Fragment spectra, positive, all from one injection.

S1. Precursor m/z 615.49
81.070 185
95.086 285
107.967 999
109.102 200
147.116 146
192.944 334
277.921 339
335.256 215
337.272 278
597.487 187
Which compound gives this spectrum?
Fragments with one fitting formula: 109.102 C8H13+, 95.086 C7H11+, 81.070 C6H9+. No formula scored well. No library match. tR 17.2 min.

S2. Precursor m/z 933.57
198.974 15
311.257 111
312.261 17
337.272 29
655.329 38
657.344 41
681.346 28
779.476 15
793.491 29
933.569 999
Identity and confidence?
No formula scored well. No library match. tR 17.3 min.

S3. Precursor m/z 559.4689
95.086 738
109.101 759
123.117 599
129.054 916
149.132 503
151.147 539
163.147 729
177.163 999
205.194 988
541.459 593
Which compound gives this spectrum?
Fragments with one fitting formula: 123.117 C9H15+, 109.101 C8H13+, 95.086 C7H11+. No formula scored well. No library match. tR 17.4 min.

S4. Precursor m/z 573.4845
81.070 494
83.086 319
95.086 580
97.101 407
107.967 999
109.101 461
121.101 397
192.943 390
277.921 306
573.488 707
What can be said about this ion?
Fragments with one fitting formula: 121.101 C9H13+, 109.101 C8H13+, 97.101 C7H13+, 95.086 C7H11+, 83.086 C6H11+, 81.070 C6H9+. No formula scored well. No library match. tR 17.4 min.

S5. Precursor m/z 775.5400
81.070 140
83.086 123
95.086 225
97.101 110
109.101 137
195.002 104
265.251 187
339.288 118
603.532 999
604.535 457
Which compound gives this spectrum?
Fragments with one fitting formula: 109.101 C8H13+, 97.101 C7H13+, 95.086 C7H11+, 83.086 C6H11+, 81.070 C6H9+. No formula scored well. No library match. tR 17.4 min.

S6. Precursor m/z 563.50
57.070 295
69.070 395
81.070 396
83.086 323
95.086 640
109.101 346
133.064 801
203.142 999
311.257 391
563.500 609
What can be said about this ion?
Fragments with one fitting formula: 109.101 C8H13+, 95.086 C7H11+, 83.086 C6H11+, 81.070 C6H9+, 69.070 C5H9+, 57.070 C4H9+. No formula scored well. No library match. tR 17.5 min.

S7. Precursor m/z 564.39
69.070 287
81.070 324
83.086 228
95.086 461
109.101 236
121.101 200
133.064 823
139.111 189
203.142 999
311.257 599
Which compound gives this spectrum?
Fragments with one fitting formula: 121.101 C9H13+, 109.101 C8H13+, 95.086 C7H11+, 83.086 C6H11+, 81.070 C6H9+, 69.070 C5H9+. No formula scored well. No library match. tR 17.5 min.

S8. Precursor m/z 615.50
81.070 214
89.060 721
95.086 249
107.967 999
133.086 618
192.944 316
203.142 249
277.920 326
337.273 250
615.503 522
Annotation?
Fragments with one fitting formula: 95.086 C7H11+, 89.060 C4H9O2+, 81.070 C6H9+. No formula scored well. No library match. tR 17.5 min.

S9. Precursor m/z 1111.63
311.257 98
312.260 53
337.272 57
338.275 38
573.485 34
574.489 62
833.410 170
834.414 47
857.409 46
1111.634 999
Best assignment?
No formula scored well. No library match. tR 17.6 min.

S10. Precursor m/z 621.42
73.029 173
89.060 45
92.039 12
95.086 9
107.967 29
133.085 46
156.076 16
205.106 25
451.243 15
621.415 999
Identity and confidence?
Fragments with one fitting formula: 95.086 C7H11+, 89.060 C4H9O2+, 73.029 C3H5O2+. No formula scored well. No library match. tR 17.6 min.

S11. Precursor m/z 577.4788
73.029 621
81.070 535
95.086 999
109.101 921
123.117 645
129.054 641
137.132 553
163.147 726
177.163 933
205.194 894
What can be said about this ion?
Fragments with one fitting formula: 123.117 C9H15+, 109.101 C8H13+, 95.086 C7H11+, 81.070 C6H9+, 73.029 C3H5O2+. No formula scored well. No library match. tR 17.6 min.

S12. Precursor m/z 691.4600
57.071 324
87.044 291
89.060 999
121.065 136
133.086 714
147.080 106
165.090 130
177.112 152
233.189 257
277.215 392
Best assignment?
Fragments with one fitting formula: 89.060 C4H9O2+, 87.044 C4H7O2+, 57.071 C4H9+. No formula scored well. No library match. tR 17.7 min.

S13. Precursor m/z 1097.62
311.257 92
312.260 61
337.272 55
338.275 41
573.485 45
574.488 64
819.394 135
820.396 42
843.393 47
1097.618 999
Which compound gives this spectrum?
No formula scored well. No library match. tR 17.7 min.

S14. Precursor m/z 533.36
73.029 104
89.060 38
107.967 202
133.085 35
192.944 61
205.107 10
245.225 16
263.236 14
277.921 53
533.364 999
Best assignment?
Fragments with one fitting formula: 89.060 C4H9O2+, 73.029 C3H5O2+. No formula scored well. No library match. tR 17.7 min.

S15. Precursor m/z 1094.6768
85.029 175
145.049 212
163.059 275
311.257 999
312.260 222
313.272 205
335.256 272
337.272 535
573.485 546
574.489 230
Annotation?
Fragments with one fitting formula: 85.029 C4H5O2+. No formula scored well. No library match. tR 17.8 min.

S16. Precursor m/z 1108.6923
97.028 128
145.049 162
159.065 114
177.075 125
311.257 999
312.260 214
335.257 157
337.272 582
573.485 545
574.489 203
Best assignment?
Fragments with one fitting formula: 97.028 C5H5O2+. No formula scored well. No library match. tR 17.8 min.

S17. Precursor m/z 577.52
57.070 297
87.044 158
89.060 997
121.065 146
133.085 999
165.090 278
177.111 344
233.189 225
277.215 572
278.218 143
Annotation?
Fragments with one fitting formula: 89.060 C4H9O2+, 87.044 C4H7O2+, 57.070 C4H9+. No formula scored well. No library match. tR 17.8 min.

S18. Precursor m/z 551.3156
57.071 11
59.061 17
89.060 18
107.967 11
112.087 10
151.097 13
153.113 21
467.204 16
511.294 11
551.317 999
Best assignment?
Fragments with one fitting formula: 112.087 C5H10N3+, 89.060 C4H9O2+, 59.061 C2H7N2+, 57.071 C4H9+. No formula scored well. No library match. tR 17.9 min.

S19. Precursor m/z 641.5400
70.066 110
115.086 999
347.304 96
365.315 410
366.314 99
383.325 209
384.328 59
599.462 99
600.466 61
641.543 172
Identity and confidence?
Fragments with one fitting formula: 115.086 C5H11N2O+, 70.066 C4H8N+. No formula scored well. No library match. tR 18.0 min.

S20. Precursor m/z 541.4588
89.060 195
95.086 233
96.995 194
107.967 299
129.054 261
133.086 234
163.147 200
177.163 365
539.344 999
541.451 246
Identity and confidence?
Fragments with one fitting formula: 95.086 C7H11+, 89.060 C4H9O2+. No formula scored well. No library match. tR 18.0 min.

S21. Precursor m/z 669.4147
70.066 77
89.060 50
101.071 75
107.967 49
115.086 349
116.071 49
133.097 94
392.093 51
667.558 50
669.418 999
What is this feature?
Fragments with one fitting formula: 133.097 C5H13N2O2+, 116.071 C5H10NO2+, 115.086 C5H11N2O+, 101.071 C4H9N2O+, 89.060 C4H9O2+, 70.066 C4H8N+. No formula scored well. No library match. tR 18.0 min.

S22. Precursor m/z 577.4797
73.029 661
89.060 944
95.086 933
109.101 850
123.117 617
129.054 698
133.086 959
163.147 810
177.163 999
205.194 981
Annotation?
Fragments with one fitting formula: 123.117 C9H15+, 109.101 C8H13+, 95.086 C7H11+, 89.060 C4H9O2+, 73.029 C3H5O2+. No formula scored well. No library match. tR 18.0 min.

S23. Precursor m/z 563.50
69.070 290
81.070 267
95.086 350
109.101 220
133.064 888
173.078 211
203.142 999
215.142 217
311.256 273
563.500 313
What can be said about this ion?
Fragments with one fitting formula: 109.101 C8H13+, 95.086 C7H11+, 81.070 C6H9+, 69.070 C5H9+. No formula scored well. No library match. tR 18.0 min.

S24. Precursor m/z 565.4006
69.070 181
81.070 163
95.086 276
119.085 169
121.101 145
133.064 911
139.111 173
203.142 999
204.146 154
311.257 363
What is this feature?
Fragments with one fitting formula: 121.101 C9H13+, 119.085 C9H11+, 95.086 C7H11+, 81.070 C6H9+, 69.070 C5H9+. No formula scored well. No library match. tR 18.1 min.

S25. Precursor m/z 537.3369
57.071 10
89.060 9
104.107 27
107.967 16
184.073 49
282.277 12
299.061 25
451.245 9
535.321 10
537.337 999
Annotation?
Fragments with one fitting formula: 104.107 C5H14NO+, 89.060 C4H9O2+, 57.071 C4H9+. No formula scored well. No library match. tR 18.1 min.

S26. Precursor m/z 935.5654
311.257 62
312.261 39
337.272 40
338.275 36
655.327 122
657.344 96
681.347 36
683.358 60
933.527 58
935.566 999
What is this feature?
No formula scored well. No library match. tR 18.1 min.

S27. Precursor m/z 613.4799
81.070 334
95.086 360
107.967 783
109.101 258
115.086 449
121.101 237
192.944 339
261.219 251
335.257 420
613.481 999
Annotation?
Fragments with one fitting formula: 121.101 C9H13+, 115.086 C5H11N2O+, 109.101 C8H13+, 95.086 C7H11+, 81.070 C6H9+. No formula scored well. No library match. tR 18.3 min.

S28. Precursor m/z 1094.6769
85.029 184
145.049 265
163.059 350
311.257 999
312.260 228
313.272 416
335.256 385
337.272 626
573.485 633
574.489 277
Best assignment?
Fragments with one fitting formula: 85.029 C4H5O2+. No formula scored well. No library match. tR 18.3 min.

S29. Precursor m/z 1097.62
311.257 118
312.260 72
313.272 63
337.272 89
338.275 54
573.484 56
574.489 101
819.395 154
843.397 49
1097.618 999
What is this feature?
No formula scored well. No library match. tR 18.3 min.

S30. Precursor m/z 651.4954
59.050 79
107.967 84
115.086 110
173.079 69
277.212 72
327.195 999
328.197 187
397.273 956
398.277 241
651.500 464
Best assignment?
Fragments with one fitting formula: 115.086 C5H11N2O+, 59.050 C3H7O+. No formula scored well. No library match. tR 18.3 min.

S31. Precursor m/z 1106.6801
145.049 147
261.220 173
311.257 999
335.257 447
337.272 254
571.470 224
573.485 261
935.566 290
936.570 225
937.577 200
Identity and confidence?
No formula scored well. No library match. tR 18.4 min.

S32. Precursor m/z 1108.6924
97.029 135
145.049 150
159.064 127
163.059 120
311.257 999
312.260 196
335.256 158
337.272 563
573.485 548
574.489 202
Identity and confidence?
Fragments with one fitting formula: 97.029 C5H5O2+. No formula scored well. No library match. tR 18.4 min.

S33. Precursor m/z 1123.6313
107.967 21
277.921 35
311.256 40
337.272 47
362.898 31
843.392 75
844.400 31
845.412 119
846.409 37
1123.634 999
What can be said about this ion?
No formula scored well. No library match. tR 18.5 min.

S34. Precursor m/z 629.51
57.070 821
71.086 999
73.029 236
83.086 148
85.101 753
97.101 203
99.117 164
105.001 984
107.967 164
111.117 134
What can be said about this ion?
Fragments with one fitting formula: 111.117 C8H15+, 99.117 C7H15+, 97.101 C7H13+, 85.101 C6H13+, 83.086 C6H11+, 73.029 C3H5O2+, 71.086 C5H11+, 57.070 C4H9+. No formula scored well. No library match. tR 18.5 min.

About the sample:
Organism or sample type: Nostoc punctiforme
Mass spectrometer: Q Exactive
Preparation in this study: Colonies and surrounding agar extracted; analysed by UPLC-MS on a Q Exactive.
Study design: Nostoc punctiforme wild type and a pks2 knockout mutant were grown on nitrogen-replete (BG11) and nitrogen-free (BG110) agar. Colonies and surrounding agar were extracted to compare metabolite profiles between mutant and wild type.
Extract: agar surrounding colonies
Genotype: wild type
Strain: ATCC 29133 (PCC 73102)
Study: Nostoc punctiforme ATCC 29133
